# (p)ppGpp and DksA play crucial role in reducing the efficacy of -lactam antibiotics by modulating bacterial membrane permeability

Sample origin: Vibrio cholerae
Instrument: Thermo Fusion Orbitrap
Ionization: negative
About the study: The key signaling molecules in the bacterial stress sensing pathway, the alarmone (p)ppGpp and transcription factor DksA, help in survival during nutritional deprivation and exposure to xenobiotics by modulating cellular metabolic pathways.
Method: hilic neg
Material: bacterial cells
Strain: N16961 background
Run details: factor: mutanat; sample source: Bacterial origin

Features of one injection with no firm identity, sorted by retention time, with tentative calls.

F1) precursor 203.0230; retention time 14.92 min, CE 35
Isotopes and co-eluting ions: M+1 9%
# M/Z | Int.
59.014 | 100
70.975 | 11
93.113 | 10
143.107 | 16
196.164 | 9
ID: Formula candidates: C4H11O7S-, score 0.20.

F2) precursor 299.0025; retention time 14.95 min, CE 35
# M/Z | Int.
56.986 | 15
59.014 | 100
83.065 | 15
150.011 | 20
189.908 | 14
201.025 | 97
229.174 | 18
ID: Neutral losses: H3PO4 to 201.025.

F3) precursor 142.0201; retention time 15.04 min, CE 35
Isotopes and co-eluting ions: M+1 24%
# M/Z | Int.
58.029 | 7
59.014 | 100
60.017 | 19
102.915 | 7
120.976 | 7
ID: No confident match or formula.

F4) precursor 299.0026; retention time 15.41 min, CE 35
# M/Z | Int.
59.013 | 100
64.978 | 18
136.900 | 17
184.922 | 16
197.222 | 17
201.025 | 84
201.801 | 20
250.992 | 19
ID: Neutral losses: H3PO4 to 201.025.

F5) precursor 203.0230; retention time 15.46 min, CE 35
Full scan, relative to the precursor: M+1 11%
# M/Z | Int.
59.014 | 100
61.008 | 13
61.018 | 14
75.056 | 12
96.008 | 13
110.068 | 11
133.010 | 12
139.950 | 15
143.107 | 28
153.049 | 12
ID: Formula candidates: C6H8N2O4P-, score 0.11.

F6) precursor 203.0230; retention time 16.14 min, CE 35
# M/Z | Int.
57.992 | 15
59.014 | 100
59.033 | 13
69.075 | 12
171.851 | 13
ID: Formula candidates: C4H11O7S-, score 0.18. The spectrum may be mixed.

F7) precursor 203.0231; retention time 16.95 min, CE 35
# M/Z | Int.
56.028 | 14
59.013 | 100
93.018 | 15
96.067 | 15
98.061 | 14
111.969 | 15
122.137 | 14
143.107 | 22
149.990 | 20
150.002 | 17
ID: Formula candidates: C6H8N2O4P-, score 0.14. The spectrum may be mixed.

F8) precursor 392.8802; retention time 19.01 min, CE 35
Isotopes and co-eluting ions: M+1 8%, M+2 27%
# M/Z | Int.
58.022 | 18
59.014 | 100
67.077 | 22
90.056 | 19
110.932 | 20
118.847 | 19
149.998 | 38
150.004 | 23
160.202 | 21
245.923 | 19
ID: Unknown.

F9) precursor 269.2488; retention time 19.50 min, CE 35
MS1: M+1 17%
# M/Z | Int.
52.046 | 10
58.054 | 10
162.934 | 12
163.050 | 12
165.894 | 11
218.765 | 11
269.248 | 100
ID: Ion formula probably C17H33O2-.

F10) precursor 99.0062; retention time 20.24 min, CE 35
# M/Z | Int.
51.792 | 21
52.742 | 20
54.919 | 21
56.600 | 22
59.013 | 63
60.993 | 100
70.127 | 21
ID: Reads as salt cluster ion (C2H4O3Na-). A better scan would help confirm this. The spectrum may be mixed.
